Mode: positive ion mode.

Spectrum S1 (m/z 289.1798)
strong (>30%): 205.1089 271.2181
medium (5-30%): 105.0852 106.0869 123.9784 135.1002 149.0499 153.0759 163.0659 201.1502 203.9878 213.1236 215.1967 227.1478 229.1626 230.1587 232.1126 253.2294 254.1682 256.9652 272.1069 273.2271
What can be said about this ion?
Best ion formula, uncertain: C18H25O3+. A better scan would help confirm this. Much of the strong signal is not assigned to this ion. RT 2839 s.

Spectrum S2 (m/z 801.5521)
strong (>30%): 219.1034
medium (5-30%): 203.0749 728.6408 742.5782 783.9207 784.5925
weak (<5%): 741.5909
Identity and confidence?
Best ion formula, uncertain: C48H73N4O6+. Another ion of the same compound would help confirm this. RT 2843 s.

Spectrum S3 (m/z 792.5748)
strong (>30%): 184.0652 385.3437 437.4351 [C29H57O2+] 463.2839 [C23H44O7P+] 607.6401 [C41H83O2+] 651.6352 774.6633
medium (5-30%): 310.3484 408.2374 [C22H34NO6+] 435.4526 605.6571 606.6473 668.5872 705.6470 733.6782 749.6731 775.6827
weak (<5%): 264.3214
What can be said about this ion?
Best ion formula, uncertain: C42H83NO10P+. Estimated probability 0.88. RT 2844 s.

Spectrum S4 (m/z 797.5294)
strong (>30%): 339.2893 [C21H39O3+] 459.2484 [C21H41NaO7P+]
medium (5-30%): 120.9661 195.0030 [C3H9NaO6P+] 361.2715 [C21H38NaO3+]
weak (<5%): 184.0734
Annotation?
Best ion formula, uncertain: C42H79NaO10P+. RT 2845 s.

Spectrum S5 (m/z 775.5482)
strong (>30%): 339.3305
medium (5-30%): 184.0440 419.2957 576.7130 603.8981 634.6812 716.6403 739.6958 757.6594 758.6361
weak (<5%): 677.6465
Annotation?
Best ion formula, uncertain: C42H80O10P+. Much of the strong signal is not assigned to this ion. RT 2847 s.

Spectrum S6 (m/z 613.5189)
strong (>30%): 91.0539 [C7H7+] 93.0696 [C7H9+] 95.0854 [C7H11+] 105.0699 [C8H9+] 109.1013 [C8H13+] 119.0855 [C9H11+] 133.1013 [C10H13+] 327.2897 [C20H39O3+]
medium (5-30%): 97.1010 [C7H13+] 107.0856 [C8H11+] 117.0699 [C9H9+] 121.1012 [C9H13+] 123.1168 [C9H15+] 129.0695 [C10H9+] 131.0856 [C10H11+] 145.1012 [C11H13+] 147.1170 [C11H15+] 171.1166 [C13H15+] 175.1479 [C13H19+] 203.1802 [C15H23+] 340.0053 381.3036
What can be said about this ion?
Best ion formula, uncertain: C40H69O4+. RT 2847 s.

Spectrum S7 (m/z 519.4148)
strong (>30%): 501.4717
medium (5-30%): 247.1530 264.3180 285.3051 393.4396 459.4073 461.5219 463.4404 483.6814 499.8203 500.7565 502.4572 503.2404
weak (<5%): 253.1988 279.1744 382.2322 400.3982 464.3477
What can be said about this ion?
Best ion formula, uncertain: C31H55N2O4+. A better scan would help confirm this. Much of the strong signal is not assigned to this ion. RT 2850 s.

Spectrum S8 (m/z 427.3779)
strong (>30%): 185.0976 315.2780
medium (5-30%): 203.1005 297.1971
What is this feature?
Composition C26H51O4+; not identified further. A better scan would help confirm this. Much of the strong signal is not assigned to this ion. RT 2855 s.

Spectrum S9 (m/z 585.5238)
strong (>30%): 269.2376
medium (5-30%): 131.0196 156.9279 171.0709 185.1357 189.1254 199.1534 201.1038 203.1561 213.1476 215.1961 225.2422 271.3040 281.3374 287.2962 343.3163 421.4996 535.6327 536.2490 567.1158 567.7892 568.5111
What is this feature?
Best ion formula, uncertain: C39H69O3+. A better scan would help confirm this. Much of the strong signal is not assigned to this ion. RT 2858 s.

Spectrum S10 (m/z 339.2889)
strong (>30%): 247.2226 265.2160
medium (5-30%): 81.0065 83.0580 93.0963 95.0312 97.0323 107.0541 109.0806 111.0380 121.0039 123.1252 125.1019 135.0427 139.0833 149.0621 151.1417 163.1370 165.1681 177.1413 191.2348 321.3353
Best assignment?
Best ion formula, uncertain: C21H39O3+. Much of the strong signal is not assigned to this ion. RT 2859 s.

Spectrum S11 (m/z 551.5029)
strong (>30%): 239.2002 [C15H27O2+] 469.4271 [C29H57O4+ (loss of C6H10)]
medium (5-30%): 123.0999 137.0387 151.1234 165.2007 221.2779 495.3711 533.6129 534.5829
weak (<5%): 125.0952 [C8H13O+] 295.3654
What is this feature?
Best ion formula, uncertain: C35H67O4+. Estimated probability 0.84. RT 2863 s.

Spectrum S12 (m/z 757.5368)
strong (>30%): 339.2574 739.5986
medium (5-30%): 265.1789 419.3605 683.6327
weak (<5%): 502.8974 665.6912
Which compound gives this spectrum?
Best ion formula, uncertain: C42H78O9P+. A better scan would help confirm this. Much of the strong signal is not assigned to this ion. RT 2865 s.

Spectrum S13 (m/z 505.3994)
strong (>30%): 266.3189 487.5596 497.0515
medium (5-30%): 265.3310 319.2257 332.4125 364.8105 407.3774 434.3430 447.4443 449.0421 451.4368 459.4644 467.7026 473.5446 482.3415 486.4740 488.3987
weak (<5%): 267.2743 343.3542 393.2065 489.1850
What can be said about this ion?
Best ion formula, uncertain: C30H53N2O4+. A better scan would help confirm this. RT 2866 s.

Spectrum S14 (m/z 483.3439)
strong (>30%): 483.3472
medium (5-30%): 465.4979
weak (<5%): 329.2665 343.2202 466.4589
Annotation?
Composition C29H48NaO4+; not identified further. A better scan would help confirm this. RT 2869 s.

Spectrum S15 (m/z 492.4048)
strong (>30%): 149.0233 [C8H5O3+] 256.3001 [C17H38N+] 474.4303
medium (5-30%): 91.0868 96.1037 96.9386 135.0231 167.1602 195.1376 [C12H19O2+] 225.0513 229.1988 267.7661 304.0580 335.2444 418.3681 [C27H48NO2+ (loss of C3H6O2)] 446.4393
What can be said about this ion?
Best ion formula, uncertain: C30H54NO4+. A better scan would help confirm this. Estimated probability 0.84. RT 2873 s.

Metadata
Organism or sample type: Homo sapiens
Instrument: LTQ Orbitrap Velos
Time: 7 hours
Material: Calu-3 2B4 cells
Method: lipidomics, positive mode
Treatment: MERS-CoV delta4b mutant infection
Title: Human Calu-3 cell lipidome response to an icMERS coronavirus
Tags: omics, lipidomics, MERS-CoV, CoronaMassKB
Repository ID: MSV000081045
